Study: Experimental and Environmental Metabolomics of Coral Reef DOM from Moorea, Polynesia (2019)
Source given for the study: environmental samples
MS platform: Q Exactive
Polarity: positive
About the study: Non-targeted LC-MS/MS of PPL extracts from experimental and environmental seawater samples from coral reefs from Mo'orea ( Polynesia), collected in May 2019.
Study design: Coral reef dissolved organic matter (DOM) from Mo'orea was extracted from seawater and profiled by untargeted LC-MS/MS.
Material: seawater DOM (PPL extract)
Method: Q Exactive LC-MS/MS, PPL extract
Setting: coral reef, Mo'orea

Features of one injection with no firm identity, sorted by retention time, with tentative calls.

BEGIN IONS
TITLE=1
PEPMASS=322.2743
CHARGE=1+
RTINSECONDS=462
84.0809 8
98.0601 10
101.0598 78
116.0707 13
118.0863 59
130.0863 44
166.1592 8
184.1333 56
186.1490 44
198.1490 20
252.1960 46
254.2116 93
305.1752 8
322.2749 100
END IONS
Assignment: C20H36NO2+; most likely C20H35NO2 as [M+H]+. No structure assigned.
Fragment ions: 84.0809 C5H10N+; 98.0601 C5H8NO+; 101.0598 C5H9O2+; 116.0707 C5H10NO2+; 118.0863 C5H12NO2+; 130.0863 C6H12NO2+; 166.1592 C11H20N+; 184.1333 C10H18NO2+; 186.1490 C10H20NO2+; 198.1490 C11H20NO2+; 252.1960 C15H26NO2+ (loss of C5H10); 254.2116 C15H28NO2+ (loss of C5H8); 322.2749 C20H36NO2+ (precursor)

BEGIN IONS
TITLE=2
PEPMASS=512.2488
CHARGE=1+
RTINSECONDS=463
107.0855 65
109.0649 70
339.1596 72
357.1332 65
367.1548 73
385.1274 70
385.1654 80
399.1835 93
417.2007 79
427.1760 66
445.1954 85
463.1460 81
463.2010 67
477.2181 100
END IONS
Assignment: Composition C25H38NO10+; not identified further. A better scan would help confirm this.

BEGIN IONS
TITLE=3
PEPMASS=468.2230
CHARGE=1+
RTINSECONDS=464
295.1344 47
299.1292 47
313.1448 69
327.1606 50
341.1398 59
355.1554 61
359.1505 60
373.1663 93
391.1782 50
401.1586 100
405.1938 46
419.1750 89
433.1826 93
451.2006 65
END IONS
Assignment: C23H34NO9+; most likely C23H30O9 as [M+NH4]+. No structure assigned.

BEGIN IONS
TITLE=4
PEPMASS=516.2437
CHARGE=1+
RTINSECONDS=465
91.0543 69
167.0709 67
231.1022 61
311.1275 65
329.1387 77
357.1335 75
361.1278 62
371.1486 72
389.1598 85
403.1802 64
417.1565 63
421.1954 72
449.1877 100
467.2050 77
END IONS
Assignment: Best ion formula, uncertain: C24H38NO11+. Another ion of the same compound would help confirm this.

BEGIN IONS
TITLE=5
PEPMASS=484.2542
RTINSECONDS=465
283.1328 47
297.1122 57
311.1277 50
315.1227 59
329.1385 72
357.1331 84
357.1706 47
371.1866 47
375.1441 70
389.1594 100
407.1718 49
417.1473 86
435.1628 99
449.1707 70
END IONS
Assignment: Composition C24H38NO9+; not identified further. A better scan would help confirm this. Some main peaks are unassigned, so the spectrum may be mixed.

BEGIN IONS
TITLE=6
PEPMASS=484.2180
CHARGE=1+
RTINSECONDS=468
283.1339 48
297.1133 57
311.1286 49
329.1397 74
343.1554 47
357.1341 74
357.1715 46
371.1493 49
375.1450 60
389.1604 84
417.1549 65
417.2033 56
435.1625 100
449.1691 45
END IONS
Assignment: Composition C23H34NO10+; not identified further. A better scan would help confirm this.

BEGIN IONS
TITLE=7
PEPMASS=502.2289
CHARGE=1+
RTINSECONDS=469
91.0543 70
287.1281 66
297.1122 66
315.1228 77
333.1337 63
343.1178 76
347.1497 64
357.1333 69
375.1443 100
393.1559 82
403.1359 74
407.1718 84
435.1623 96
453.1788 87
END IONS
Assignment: Reads as calcium adduct ion (CaC18H39N4O8Na+).

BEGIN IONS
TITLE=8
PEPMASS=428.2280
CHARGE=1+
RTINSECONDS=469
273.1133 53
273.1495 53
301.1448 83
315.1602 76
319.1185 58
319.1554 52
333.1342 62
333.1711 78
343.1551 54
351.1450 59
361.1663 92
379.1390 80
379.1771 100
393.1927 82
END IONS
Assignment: C21H34NO8+; most likely C21H30O8 as [M+NH4]+. No structure assigned.

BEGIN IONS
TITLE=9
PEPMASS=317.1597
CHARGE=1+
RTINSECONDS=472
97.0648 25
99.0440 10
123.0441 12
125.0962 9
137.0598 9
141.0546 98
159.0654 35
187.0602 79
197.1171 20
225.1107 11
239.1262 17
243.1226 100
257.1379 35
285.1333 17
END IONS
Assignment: C15H25O7+; most likely C15H24O7 as [M+H]+. No structure assigned.
Fragment ions: 97.0648 C6H9O+; 99.0440 C5H7O2+; 123.0441 C7H7O2+; 125.0962 C8H13O+; 137.0598 C8H9O2+; 141.0546 C7H9O3+; 159.0654 C7H11O4+; 187.0602 C8H11O5+; 197.1171 C11H17O3+; 243.1226 C12H19O5+ (loss of C3H6O2); 257.1379 C13H21O5+ (loss of C2H4O2); 285.1333 C14H21O6+ (loss of CH4O)

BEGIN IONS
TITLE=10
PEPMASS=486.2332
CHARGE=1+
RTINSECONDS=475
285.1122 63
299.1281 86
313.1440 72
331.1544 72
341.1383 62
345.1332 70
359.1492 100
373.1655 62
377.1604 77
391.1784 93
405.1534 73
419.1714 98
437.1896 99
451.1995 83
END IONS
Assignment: Composition C23H36NO10+; not identified further.

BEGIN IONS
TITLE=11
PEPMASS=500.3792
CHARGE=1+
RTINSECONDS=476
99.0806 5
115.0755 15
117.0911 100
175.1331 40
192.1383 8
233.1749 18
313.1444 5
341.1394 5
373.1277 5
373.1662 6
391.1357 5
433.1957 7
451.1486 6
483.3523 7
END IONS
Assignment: Likely PPG (8), CC(O)COC(C)COC(C)COC(C)COC(C)COC(C)COC(C)COC(C)CO or a close isomer (C24H50O9, [M+NH4]+).
Chance of each structure for C24H50O9 [M+NH4]+: PPG (8), CC(O)COC(C)COC(C)COC(C)COC(C)COC(C)COC(C)COC(C)CO, p=20%; something else, p=80%
Fragment ions: 99.0806 C6H11O+; 115.0755 C6H11O2+; 117.0911 C6H13O2+; 175.1331 C9H19O3+; 192.1383 C12H18NO+; 233.1749 C12H25O4+; 483.3523 C24H51O9+ (loss of NH3)

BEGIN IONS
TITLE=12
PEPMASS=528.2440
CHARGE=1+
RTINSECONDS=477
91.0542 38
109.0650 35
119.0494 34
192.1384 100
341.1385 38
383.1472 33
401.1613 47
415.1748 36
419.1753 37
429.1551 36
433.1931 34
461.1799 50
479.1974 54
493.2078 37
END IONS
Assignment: Best ion formula, uncertain: C25H38NO11+. A better scan would help confirm this.
Fragment ions: 91.0542 C7H7+; 109.0650 C7H9O+; 119.0494 C8H7O+; 192.1384 C12H18NO+; 415.1748 C23H27O7+; 429.1551 C23H25O8+ (loss of C2H13NO3); 461.1799 C24H29O9+ (loss of CH9NO2); 493.2078 C25H33O10+ (loss of H2O + NH3)

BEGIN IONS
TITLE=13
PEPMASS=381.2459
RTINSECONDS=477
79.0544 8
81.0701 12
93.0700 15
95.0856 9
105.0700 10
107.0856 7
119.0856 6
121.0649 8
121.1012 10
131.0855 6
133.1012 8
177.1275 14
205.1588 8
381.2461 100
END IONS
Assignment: Ranked ion formulas (unconfirmed): C22H37O3S+, score 0.55. If C22H37O3S+: peaks explained: 205.1588 C14H21O+, 177.1275 C12H17O+, 133.1012 C10H13+, 131.0855 C10H11+, 121.1012 C9H13+, 121.0649 C8H9O+, 119.0856 C9H11+, 107.0856 C8H11+, 105.0700 C8H9+, 95.0856 C7H11+, 93.0700 C7H9+, 81.0701 C6H9+, 79.0544 C6H7+.

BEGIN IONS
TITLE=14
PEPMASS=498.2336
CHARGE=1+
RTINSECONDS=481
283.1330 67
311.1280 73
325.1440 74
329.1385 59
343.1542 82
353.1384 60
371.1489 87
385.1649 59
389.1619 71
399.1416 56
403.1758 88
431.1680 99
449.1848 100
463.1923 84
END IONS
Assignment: C24H36NO10+; most likely C24H32O10 as [M+NH4]+. No structure assigned.

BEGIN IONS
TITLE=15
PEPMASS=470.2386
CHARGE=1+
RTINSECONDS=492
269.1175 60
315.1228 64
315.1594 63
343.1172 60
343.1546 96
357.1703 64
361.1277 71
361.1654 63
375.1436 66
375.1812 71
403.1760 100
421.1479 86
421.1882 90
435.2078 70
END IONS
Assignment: Composition C23H36NO9+; not identified further.

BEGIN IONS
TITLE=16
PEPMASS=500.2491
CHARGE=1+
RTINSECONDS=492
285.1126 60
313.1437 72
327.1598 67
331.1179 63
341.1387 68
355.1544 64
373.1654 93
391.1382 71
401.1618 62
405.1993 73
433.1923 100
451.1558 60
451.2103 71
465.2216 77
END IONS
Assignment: Best ion formula, uncertain: C24H38NO10+. Some main peaks are unassigned, so the spectrum may be mixed.

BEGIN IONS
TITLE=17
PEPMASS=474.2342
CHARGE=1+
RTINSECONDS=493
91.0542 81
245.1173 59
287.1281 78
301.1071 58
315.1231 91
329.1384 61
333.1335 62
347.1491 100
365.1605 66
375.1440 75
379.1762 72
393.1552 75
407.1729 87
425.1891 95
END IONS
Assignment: Best ion formula, uncertain: C22H36NO10+.

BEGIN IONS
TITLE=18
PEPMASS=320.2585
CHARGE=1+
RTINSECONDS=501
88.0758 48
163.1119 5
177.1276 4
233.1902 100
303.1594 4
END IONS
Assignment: Ranked ion formulas (unconfirmed): C20H34NO2+, score 0.68. If C20H34NO2+: assigned ions: 233.1902 C16H25O+, 177.1276 C12H17O+, 163.1119 C11H15O+, 88.0758 C4H10NO+.

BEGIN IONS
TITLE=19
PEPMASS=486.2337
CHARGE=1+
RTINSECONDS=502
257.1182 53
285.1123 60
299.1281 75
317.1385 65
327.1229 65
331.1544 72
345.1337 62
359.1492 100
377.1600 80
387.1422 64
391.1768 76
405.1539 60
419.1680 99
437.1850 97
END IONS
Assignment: C23H36NO10+; most likely C23H32O10 as [M+NH4]+. No structure assigned.

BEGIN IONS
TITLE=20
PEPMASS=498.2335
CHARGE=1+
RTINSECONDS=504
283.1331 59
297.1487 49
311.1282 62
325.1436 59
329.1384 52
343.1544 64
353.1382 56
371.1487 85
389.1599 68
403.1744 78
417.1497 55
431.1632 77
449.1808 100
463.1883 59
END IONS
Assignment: Best ion formula, uncertain: C24H36NO10+.
Fragment ions: 353.1382 C21H21O5+; 371.1487 C21H23O6+; 389.1599 C21H25O7+; 403.1744 C22H27O7+ (loss of C2H9NO3); 449.1808 C23H29O9+ (loss of CH7NO)

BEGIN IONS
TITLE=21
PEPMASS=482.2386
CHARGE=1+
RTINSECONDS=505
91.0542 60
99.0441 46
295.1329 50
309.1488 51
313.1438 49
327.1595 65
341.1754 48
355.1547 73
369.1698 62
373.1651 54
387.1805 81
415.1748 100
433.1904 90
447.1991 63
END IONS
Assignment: Composition C24H36NO9+; not identified further. A better scan would help confirm this.
Fragment ions: 91.0542 C7H7+; 99.0441 C5H7O2+; 341.1754 C21H25O4+; 355.1547 C21H23O5+; 369.1698 C22H25O5+; 373.1651 C21H25O6+; 387.1805 C22H27O6+ (loss of C2H9NO3); 415.1748 C23H27O7+ (loss of CH9NO2)

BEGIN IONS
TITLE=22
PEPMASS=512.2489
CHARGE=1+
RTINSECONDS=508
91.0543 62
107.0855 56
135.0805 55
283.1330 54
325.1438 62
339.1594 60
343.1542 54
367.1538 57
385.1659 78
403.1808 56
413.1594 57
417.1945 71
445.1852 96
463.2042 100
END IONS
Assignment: C25H38NO10+; most likely C25H34O10 as [M+NH4]+. No structure assigned.
Fragment ions: 91.0543 C7H7+; 107.0855 C8H11+; 135.0805 C9H11O+; 367.1538 C22H23O5+; 385.1659 C22H25O6+; 413.1594 C23H25O7+ (loss of C2H13NO3); 445.1852 C24H29O8+ (loss of CH9NO2)

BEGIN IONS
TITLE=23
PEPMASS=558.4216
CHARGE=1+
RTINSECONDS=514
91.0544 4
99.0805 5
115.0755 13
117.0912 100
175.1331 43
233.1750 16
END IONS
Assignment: Tentatively PPG (9), CC(O)COC(C)COC(C)COC(C)COC(C)COC(C)COC(C)COC(C)COC(C)CO (C27H56O10, [M+NH4]+). Likely class: Organooxygen compounds.
Chance of each structure for C27H56O10 [M+NH4]+: PPG (9), CC(O)COC(C)COC(C)COC(C)COC(C)COC(C)COC(C)COC(C)COC(C)CO, p=65%; something else, p=35%
Fragment ions: 91.0544 C7H7+; 99.0805 C6H11O+; 115.0755 C6H11O2+; 117.0912 C6H13O2+; 175.1331 C9H19O3+; 233.1750 C12H25O4+

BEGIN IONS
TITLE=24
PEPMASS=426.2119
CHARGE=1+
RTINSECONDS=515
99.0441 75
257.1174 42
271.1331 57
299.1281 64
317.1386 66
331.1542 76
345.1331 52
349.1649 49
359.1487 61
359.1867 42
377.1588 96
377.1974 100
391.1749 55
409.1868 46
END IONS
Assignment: C21H32NO8+; most likely C21H28O8 as [M+NH4]+. No structure assigned.
Fragment ions: 99.0441 C5H7O2+; 299.1281 C18H19O4+; 317.1386 C18H21O5+; 331.1542 C19H23O5+ (loss of C2H9NO3); 345.1331 C19H21O6+ (loss of C2H11NO2); 349.1649 C19H25O6+ (loss of C2H7NO2); 359.1487 C20H23O6+ (loss of CH9NO2); 377.1588 C20H25O7+ (loss of CH7NO); 391.1749 C21H27O7+ (loss of H2O + NH3); 409.1868 C21H29O8+ (loss of NH3)

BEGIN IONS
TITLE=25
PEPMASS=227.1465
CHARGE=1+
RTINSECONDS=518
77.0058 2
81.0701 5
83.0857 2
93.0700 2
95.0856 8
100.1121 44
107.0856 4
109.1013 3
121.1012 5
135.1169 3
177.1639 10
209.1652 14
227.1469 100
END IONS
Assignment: Composition C13H23OS+; not identified further. A better scan would help confirm this.

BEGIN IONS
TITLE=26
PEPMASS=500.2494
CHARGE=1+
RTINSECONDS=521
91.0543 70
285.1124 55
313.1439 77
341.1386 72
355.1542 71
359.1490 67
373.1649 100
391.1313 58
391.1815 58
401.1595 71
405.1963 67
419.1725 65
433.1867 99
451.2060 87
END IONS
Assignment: Best ion formula, uncertain: C24H38NO10+.

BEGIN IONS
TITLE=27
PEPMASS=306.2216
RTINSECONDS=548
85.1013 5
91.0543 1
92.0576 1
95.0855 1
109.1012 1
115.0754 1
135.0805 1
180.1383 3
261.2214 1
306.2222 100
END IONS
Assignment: Low-mass fragments fit 115.0754 C6H11O2+, 109.1012 C8H13+, 95.0855 C7H11+, 91.0543 C7H7+, 85.1013 C6H13+. Commonly read as 91.0543 (benzyl or tropylium), though other structures fit.

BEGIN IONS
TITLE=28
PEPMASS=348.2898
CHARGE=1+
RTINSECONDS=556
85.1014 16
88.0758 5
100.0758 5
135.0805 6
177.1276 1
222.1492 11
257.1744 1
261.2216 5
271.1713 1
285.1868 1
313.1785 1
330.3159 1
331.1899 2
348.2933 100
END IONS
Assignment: Ranked ion formulas (unconfirmed): C22H38NO2+, score 0.71. Top candidate: [M+H]+ of C22H37NO2. If C22H38NO2+: assigned ions: 261.2216 C18H29O+, 222.1492 C13H20NO2+, 177.1276 C12H17O+, 135.0805 C9H11O+, 100.0758 C5H10NO+, 88.0758 C4H10NO+, 85.1014 C6H13+.

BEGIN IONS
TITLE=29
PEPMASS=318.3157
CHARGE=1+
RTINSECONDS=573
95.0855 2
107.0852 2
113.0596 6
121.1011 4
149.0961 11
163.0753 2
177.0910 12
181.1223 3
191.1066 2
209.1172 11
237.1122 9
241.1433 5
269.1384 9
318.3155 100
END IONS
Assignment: Low-mass fragments fit 121.1011 C9H13+, 113.0596 C6H9O2+, 107.0852 C8H11+, 95.0855 C7H11+.
